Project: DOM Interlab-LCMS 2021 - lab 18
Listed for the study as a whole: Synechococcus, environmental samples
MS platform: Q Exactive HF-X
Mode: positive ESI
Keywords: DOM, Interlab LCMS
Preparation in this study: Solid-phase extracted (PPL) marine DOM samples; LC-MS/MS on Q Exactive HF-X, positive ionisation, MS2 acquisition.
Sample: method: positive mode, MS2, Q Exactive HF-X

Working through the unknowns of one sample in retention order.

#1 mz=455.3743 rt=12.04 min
55.055 <0.38> <C4H7+>
57.071 <0.49> <C4H9+>
67.055 <0.24> <C5H7+>
69.071 <0.33> <C5H9+>
71.086 <0.39> <C5H11+>
79.055 <0.22> <C6H7+>
81.071 <0.44> <C6H9+>
83.086 <0.50> <C6H11+>
85.102 <0.25> <C6H13+>
89.060 <0.08>
93.070 <0.09> <C7H9+>
95.086 <0.57> <C7H11+>
97.065 <0.08> <C6H9O+>
97.102 <0.79> <C7H13+>
107.086 <0.31> <C8H11+>
109.102 <0.43> <C8H13+>
111.081 <0.08> <C7H11O+>
111.117 <0.09> <C8H15+>
121.101 <0.16>
123.081 <0.08> <C8H11O+>
123.117 <0.25> <C9H15+>
125.096 <0.66> <C8H13O+>
133.101 <0.11> <C10H13+>
135.117 <0.13> <C10H15+>
137.133 <0.11> <C10H17+>
143.107 <0.15> <C8H15O2+>
147.117 <0.09> <C11H15+>
149.133 <0.09> <C11H17+>
151.148 <0.08> <C11H19+>
161.133 <0.08> <C12H17+>
199.133 <0.17> <C11H19O3+>
239.237 <0.16> <C16H31O+>
345.162 <0.17>
375.290 <0.08> <C24H39O3+ (loss of C3H12O2)>
401.224 <0.23>
455.374 <1.00> <C27H51O5+ precursor>
Assignment: Ion formula probably C27H51O5+.

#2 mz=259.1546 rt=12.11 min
55.055 <0.12> <C4H7+>
57.034 <0.06> <C3H5O+>
67.055 <0.11> <C5H7+>
69.071 <0.04> <C5H9+>
79.055 <0.06> <C6H7+>
81.070 <0.09> <C6H9+>
83.086 <0.13> <C6H11+>
93.070 <0.08> <C7H9+>
95.086 <0.08> <C7H11+>
97.102 <0.45> <C7H13+>
107.086 <0.22> <C8H11+>
109.102 <0.08> <C8H13+>
111.081 <0.05> <C7H11O+>
119.086 <0.04> <C9H11+>
121.101 <0.05>
125.096 <0.72> <C8H13O+>
126.100 <0.07>
133.102 <0.04> <C10H13+>
135.081 <0.12> <C9H11O+>
135.117 <0.04> <C10H15+>
145.101 <0.04> <C11H13+>
147.117 <0.05> <C11H15+>
153.091 <0.13> <C9H13O2+>
159.117 <0.06> <C12H15+>
161.133 <0.05> <C12H17+ (loss of CH6O5)>
171.102 <0.16> <C9H15O3+ (loss of C4H8O2)>
173.133 <0.05>
185.117 <0.05> <C10H17O3+ (loss of C3H6O2)>
189.112 <0.30> <C9H17O4+ (loss of C4H6O)>
198.222 <0.05>
203.128 <0.32> <C10H19O4+ (loss of C3H4O)>
215.128 <0.13> <C11H19O4+ (loss of C2H4O)>
241.195 <0.05>
257.190 <0.06>
257.303 <1.00>
259.154 <0.89> <C13H23O5+ precursor>
Assignment: The ion is C13H23O5+. Possibly formed in the source.

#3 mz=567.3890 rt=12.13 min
55.055 <0.02> <C4H7+>
57.071 <0.05> <C4H9+>
63.042 <0.03>
67.055 <0.02> <C5H7+>
69.071 <0.04> <C5H9+>
71.086 <0.03> <C5H11+>
81.071 <0.05> <C6H9+>
83.086 <0.04> <C6H11+>
85.102 <0.03> <C6H13+>
93.070 <0.03> <C7H9+>
95.086 <0.08> <C7H11+>
97.065 <0.03> <C6H9O+>
97.102 <0.03> <C7H13+>
107.086 <0.04> <C8H11+>
109.102 <0.08> <C8H13+>
111.117 <0.02> <C8H15+>
119.086 <0.03> <C9H11+>
121.101 <0.04>
123.042 <0.02> <C5H8NaO2+>
123.081 <0.03> <C8H11O+>
123.117 <0.04> <C9H15+>
133.101 <0.03> <C10H13+>
135.117 <0.02> <C10H15+>
137.096 <0.02> <C9H13O+>
147.117 <0.03> <C11H15+>
149.133 <0.02> <C11H17+>
161.133 <0.02> <C12H17+>
255.120 <0.30> <C11H20NaO5+>
256.124 <0.04>
282.279 <0.02>
310.311 <0.02>
311.147 <0.05> <C14H24NaO6+>
313.273 <0.06> <C19H37O3+>
565.414 <0.02>
565.612 <0.02>
567.387 <1.00> <C30H56NaO8+ precursor>
Assignment: C30H56NaO8+; most likely C30H56O8 as [M+Na]+. No structure assigned. Another ion of the same compound would help confirm this.

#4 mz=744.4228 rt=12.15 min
55.055 <0.08> <C4H7+>
57.071 <0.12> <C4H9+>
59.050 <0.05> <C3H7O+>
67.055 <0.08> <C5H7+>
69.071 <0.10> <C5H9+>
71.086 <0.12> <C5H11+>
81.071 <0.12> <C6H9+>
83.086 <0.13> <C6H11+>
85.102 <0.07> <C6H13+>
89.060 <0.05> <C4H9O2+>
95.086 <0.15> <C7H11+>
97.102 <0.19> <C7H13+>
107.086 <0.10> <C8H11+>
109.065 <0.05> <C7H9O+>
109.102 <0.18> <C8H13+>
111.117 <0.04> <C8H15+>
123.081 <0.06> <C8H11O+>
123.117 <0.10> <C9H15+>
125.096 <0.31> <C8H13O+>
135.081 <0.04> <C9H11O+>
171.102 <0.23> <C9H15O3+>
189.112 <0.27> <C9H17O4+>
209.219 <0.06>
227.128 <1.00> <C12H19O4+>
228.132 <0.10>
239.237 <0.06> <C16H31O+>
245.138 <0.84> <C12H21O5+>
246.142 <0.10>
270.316 <0.11> <C18H40N+>
313.274 <0.96> <C19H37O3+>
314.277 <0.16>
453.141 <0.07>
471.154 <0.04> <C18H31O12S+>
483.368 <0.59>
484.372 <0.17>
539.287 <0.05> <C25H47O10S+>
Assignment: A weak lead: SQDG 25:1;O2, C34H62O14S, [M+NH4]+.

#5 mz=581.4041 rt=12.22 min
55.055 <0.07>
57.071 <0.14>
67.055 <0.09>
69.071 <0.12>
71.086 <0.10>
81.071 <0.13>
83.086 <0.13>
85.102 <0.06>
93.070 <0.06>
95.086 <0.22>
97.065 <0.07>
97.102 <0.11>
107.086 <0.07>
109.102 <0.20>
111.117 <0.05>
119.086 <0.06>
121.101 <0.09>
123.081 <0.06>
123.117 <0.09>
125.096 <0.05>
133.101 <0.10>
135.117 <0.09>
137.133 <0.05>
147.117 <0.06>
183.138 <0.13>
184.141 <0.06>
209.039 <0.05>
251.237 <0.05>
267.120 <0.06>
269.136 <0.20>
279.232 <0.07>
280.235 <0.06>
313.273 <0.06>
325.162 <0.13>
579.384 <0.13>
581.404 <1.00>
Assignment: Fragments with one fitting formula: 147.117 C11H15+, 137.133 C10H17+, 135.117 C10H15+, 133.101 C10H13+, 123.117 C9H15+, 119.086 C9H11+, 111.117 C8H15+, 109.102 C8H13+, 107.086 C8H11+, 97.102 C7H13+, 97.065 C6H9O+, 95.086 C7H11+, 93.070 C7H9+, 85.102 C6H13+, 83.086 C6H11+, 81.071 C6H9+, 71.086 C5H11+, 69.071 C5H9+, 67.055 C5H7+, 57.071 C4H9+, 55.055 C4H7+. No confident formula. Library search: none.

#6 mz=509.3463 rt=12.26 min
55.055 <0.01> <C4H7+>
57.071 <0.04> <C4H9+>
67.055 <0.02> <C5H7+>
69.071 <0.03> <C5H9+>
71.086 <0.03> <C5H11+>
81.070 <0.04> <C6H9+>
83.086 <0.03> <C6H11+>
85.102 <0.02> <C6H13+>
93.070 <0.02> <C7H9+>
95.086 <0.07> <C7H11+>
97.065 <0.02> <C6H9O+>
97.102 <0.03> <C7H13+>
105.070 <0.01> <C8H9+>
107.086 <0.02> <C8H11+>
109.101 <0.06> <C8H13+>
111.044 <0.01> <C6H7O2+>
111.081 <0.01> <C7H11O+>
111.117 <0.01> <C8H15+>
113.060 <0.01> <C6H9O2+>
119.086 <0.01> <C9H11+>
121.101 <0.03>
123.081 <0.02> <C8H11O+>
123.117 <0.03> <C9H15+>
125.096 <0.01> <C8H13O+>
133.101 <0.02> <C10H13+>
135.117 <0.02> <C10H15+>
139.112 <0.01> <C9H15O+>
147.117 <0.01> <C11H15+>
149.133 <0.01> <C11H17+>
161.133 <0.01> <C12H17+>
197.078 <0.11> <C8H14NaO4+>
209.803 <0.02>
297.279 <0.02> <C19H37O2+>
313.273 <0.03> <C19H37O3+>
507.367 <0.05>
509.345 <1.00> <C27H50NaO7+ precursor>
Assignment: Ion formula probably C27H50NaO7+.

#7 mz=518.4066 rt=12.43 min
55.055 <0.05> <C4H7+>
57.034 <0.03>
57.071 <0.13> <C4H9+>
67.055 <0.05> <C5H7+>
69.071 <0.08> <C5H9+>
71.086 <0.09> <C5H11+>
81.070 <0.09> <C6H9+>
83.086 <0.28> <C6H11+>
85.102 <0.07> <C6H13+>
95.086 <0.14> <C7H11+>
97.102 <0.08> <C7H13+>
107.086 <0.03>
109.102 <0.09> <C8H13+>
111.081 <0.22> <C7H11O+>
121.101 <0.04>
123.081 <0.04>
123.117 <0.06> <C9H15+>
125.096 <0.03>
137.132 <0.03>
139.075 <0.17> <C8H11O2+>
143.107 <0.05> <C8H15O2+>
157.086 <0.17> <C8H13O3+>
171.101 <0.04>
175.097 <0.08> <C8H15O4+>
189.112 <0.28> <C9H17O4+>
213.112 <0.15> <C11H17O4+>
239.237 <0.05> <C16H31O+>
245.138 <0.42> <C12H21O5+>
246.142 <0.05>
257.248 <0.03>
264.268 <0.06> <C18H34N+>
299.061 <0.09>
313.274 <1.00> <C19H37O3+>
314.277 <0.21>
483.368 <0.87> <C28H51O6+ (loss of H2O + NH3)>
484.372 <0.23>
Assignment: Ion formula probably C28H56NO7+.

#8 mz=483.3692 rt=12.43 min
55.055 <0.15> <C4H7+>
57.071 <0.25> <C4H9+>
67.055 <0.06> <C5H7+>
69.071 <0.15> <C5H9+>
71.086 <0.22> <C5H11+>
79.055 <0.03>
81.070 <0.14> <C6H9+>
83.086 <0.71> <C6H11+>
84.090 <0.04>
85.102 <0.16> <C6H13+>
89.060 <0.14>
93.070 <0.04> <C7H9+>
95.086 <0.25> <C7H11+>
97.065 <0.04> <C6H9O+>
97.102 <0.09> <C7H13+>
109.102 <0.17> <C8H13+>
111.081 <0.42> <C7H11O+>
111.117 <0.03> <C8H15+>
112.084 <0.03>
121.065 <0.04> <C8H9O+>
123.117 <0.09> <C9H15+>
125.096 <0.04> <C8H13O+>
133.086 <0.09>
137.133 <0.04> <C10H17+>
139.075 <0.26> <C8H11O2+>
143.107 <0.11> <C8H15O2+>
157.086 <0.27> <C8H13O3+>
158.089 <0.02>
171.102 <0.06> <C9H15O3+>
177.112 <0.03>
189.112 <0.48> <C9H17O4+>
190.116 <0.04>
239.237 <0.07> <C16H31O+>
283.175 <0.12>
481.350 <0.08>
483.369 <1.00> <C28H51O6+ precursor>
Assignment: Ion formula probably C28H51O6+.

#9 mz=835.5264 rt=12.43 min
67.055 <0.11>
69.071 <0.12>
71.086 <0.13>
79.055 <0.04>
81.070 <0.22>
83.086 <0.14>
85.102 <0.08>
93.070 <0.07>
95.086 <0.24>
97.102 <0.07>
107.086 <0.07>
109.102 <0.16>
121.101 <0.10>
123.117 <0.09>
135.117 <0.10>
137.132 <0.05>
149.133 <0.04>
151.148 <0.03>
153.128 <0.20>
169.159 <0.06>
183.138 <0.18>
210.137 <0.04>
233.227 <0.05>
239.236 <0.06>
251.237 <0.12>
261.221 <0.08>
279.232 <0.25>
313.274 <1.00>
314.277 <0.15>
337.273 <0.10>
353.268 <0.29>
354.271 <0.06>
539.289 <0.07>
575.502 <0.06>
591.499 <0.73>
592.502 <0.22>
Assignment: Fragments with one fitting formula: 137.132 C10H17+, 135.117 C10H15+, 123.117 C9H15+, 109.102 C8H13+, 107.086 C8H11+, 97.102 C7H13+, 95.086 C7H11+, 93.070 C7H9+, 85.102 C6H13+, 83.086 C6H11+, 81.070 C6H9+, 71.086 C5H11+, 69.071 C5H9+, 67.055 C5H7+. No confident formula. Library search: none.

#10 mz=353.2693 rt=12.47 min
57.071 <0.26> <C4H9+>
67.055 <0.39> <C5H7+>
69.071 <0.62> <C5H9+>
71.086 <0.20> <C5H11+>
73.048 <0.21>
80.948 <0.16>
81.071 <0.59> <C6H9+>
83.086 <0.48> <C6H11+>
90.977 <0.18>
91.058 <0.53>
93.070 <0.26> <C7H9+>
95.086 <0.71> <C7H11+>
97.065 <0.17> <C6H9O+>
97.102 <0.23> <C7H13+>
103.076 <0.26> <C5H11O2+>
107.086 <0.32> <C8H11+>
109.102 <0.57> <C8H13+>
114.074 <0.16>
121.101 <0.36>
123.081 <0.16> <C8H11O+>
123.117 <0.31> <C9H15+>
135.117 <0.44> <C10H15+>
137.133 <0.18> <C10H17+>
149.133 <0.16> <C11H17+>
153.128 <0.84> <C10H17O+>
169.159 <0.18> <C11H21O+>
183.138 <0.33> <C11H19O2+>
209.079 <0.18>
233.227 <0.20> <C17H29+>
251.237 <0.31> <C17H31O+>
261.221 <0.20> <C18H29O+ (loss of C3H8O3)>
265.141 <0.17>
279.232 <0.56> <C18H31O2+ (loss of C3H6O2)>
285.010 <0.60>
335.295 <0.19>
353.268 <1.00> <C21H37O4+ precursor>
Assignment: A weak lead: MG 18:2;O, C21H38O5, [M+H-H2O]+.

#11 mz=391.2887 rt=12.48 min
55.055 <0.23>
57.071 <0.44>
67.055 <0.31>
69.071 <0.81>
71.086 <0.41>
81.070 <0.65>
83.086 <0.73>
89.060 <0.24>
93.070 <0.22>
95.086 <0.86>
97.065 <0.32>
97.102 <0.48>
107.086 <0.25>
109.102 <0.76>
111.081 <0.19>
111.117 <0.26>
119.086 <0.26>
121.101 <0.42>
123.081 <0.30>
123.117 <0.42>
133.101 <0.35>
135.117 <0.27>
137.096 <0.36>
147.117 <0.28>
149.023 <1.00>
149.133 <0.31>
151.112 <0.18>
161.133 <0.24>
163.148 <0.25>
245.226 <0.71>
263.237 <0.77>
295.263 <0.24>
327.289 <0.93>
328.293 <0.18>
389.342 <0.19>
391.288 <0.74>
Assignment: Fragments with one fitting formula: 163.148 C12H19+, 161.133 C12H17+, 149.133 C11H17+, 147.117 C11H15+, 135.117 C10H15+, 133.101 C10H13+, 123.117 C9H15+, 119.086 C9H11+, 111.117 C8H15+, 111.081 C7H11O+, 109.102 C8H13+, 107.086 C8H11+, 97.102 C7H13+, 97.065 C6H9O+, 95.086 C7H11+, 93.070 C7H9+, 89.060 C4H9O2+, 83.086 C6H11+, 81.070 C6H9+, 71.086 C5H11+, 69.071 C5H9+, 67.055 C5H7+, 57.071 C4H9+, 55.055 C4H7+. Tentative formulas, best first: C21H43O4S+, score 0.42. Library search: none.

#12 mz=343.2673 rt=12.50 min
55.055 <0.12> <C4H7+>
57.071 <0.13> <C4H9+>
61.011 <0.12> <C2H5S+>
67.055 <0.10> <C5H7+>
69.071 <0.32> <C5H9+>
81.071 <0.23> <C6H9+>
83.086 <0.28> <C6H11+>
89.060 <0.15>
93.070 <0.12> <C7H9+>
95.086 <0.33> <C7H11+>
97.065 <0.07> <C6H9O+>
97.102 <0.20> <C7H13+>
105.070 <0.08> <C8H9+>
107.086 <0.09> <C8H11+>
109.102 <0.24> <C8H13+>
111.117 <0.08> <C8H15+>
119.086 <0.12> <C9H11+>
121.101 <0.12>
123.081 <0.10> <C8H11O+>
123.117 <0.11> <C9H15+>
133.086 <0.13>
133.101 <0.15> <C10H13+>
135.117 <0.09> <C10H15+>
137.096 <0.15> <C9H13O+>
147.117 <0.12> <C11H15+>
149.132 <0.09> <C11H17+>
151.112 <0.07> <C10H15O+>
161.133 <0.07> <C12H17+>
173.136 <0.12> <C10H21S+>
175.148 <0.07> <C13H19+>
245.226 <0.23> <C18H29+ (loss of C2H10O2S)>
263.237 <0.18> <C18H31O+ (loss of C2H8OS)>
280.300 <0.10>
311.240 <0.18> <C19H35OS+ (loss of CH4O)>
327.201 <0.10>
343.266 <1.00> <C20H39O2S+ precursor>
Assignment: Ion formula probably C20H39O2S+.

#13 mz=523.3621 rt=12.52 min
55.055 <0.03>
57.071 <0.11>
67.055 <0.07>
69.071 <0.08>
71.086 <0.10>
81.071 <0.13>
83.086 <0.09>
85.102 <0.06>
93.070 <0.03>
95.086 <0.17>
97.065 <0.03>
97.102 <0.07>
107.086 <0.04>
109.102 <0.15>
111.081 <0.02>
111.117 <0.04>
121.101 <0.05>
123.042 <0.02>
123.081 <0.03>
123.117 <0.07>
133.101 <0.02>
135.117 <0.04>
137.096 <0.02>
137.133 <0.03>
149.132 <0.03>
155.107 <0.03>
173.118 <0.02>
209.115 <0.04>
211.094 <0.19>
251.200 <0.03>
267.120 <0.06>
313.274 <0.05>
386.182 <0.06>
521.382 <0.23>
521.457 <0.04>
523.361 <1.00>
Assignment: Fragments with one fitting formula: 149.132 C11H17+, 137.133 C10H17+, 135.117 C10H15+, 133.101 C10H13+, 123.117 C9H15+, 111.117 C8H15+, 111.081 C7H11O+, 109.102 C8H13+, 107.086 C8H11+, 97.102 C7H13+, 97.065 C6H9O+, 95.086 C7H11+, 93.070 C7H9+, 85.102 C6H13+, 83.086 C6H11+, 81.071 C6H9+, 71.086 C5H11+, 69.071 C5H9+, 67.055 C5H7+, 57.071 C4H9+, 55.055 C4H7+. No confident formula. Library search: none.

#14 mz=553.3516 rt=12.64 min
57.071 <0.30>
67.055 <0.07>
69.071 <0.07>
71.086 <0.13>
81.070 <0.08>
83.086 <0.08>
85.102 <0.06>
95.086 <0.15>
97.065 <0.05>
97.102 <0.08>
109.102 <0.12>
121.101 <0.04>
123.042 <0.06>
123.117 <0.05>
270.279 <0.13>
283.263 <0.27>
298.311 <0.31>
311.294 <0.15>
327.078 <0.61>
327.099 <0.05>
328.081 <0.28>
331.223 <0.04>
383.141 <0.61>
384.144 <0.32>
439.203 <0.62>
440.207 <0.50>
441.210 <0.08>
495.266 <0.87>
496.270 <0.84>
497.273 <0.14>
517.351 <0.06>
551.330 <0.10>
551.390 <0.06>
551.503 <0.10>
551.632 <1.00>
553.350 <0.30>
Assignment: The ion is C29H54KO7+. Another ion of the same compound would help confirm this. Much of the strong signal is not assigned to this ion.

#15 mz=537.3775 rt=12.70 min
57.071 <0.02> <C4H9+>
69.071 <0.01>
71.086 <0.02> <C5H11+>
81.071 <0.01> <C6H9+>
83.086 <0.01> <C6H11+>
85.102 <0.01>
95.086 <0.03> <C7H11+>
97.102 <0.01> <C7H13+>
109.101 <0.01> <C8H13+>
125.096 <0.01>
209.209 <0.01>
209.223 <0.01>
225.110 <0.23> <C10H18NaO4+>
226.113 <0.03>
239.237 <0.01>
257.247 <0.01>
264.269 <0.01>
281.136 <0.09> <C13H22NaO5+>
281.295 <0.01>
282.139 <0.01>
282.279 <0.03>
283.283 <0.01>
299.306 <0.01>
313.273 <0.05> <C19H37O3+>
314.277 <0.01>
335.256 <0.01>
535.401 <0.01>
537.376 <1.00> <C29H54NaO7+ precursor>
Assignment: Ion formula probably C29H54NaO7+.
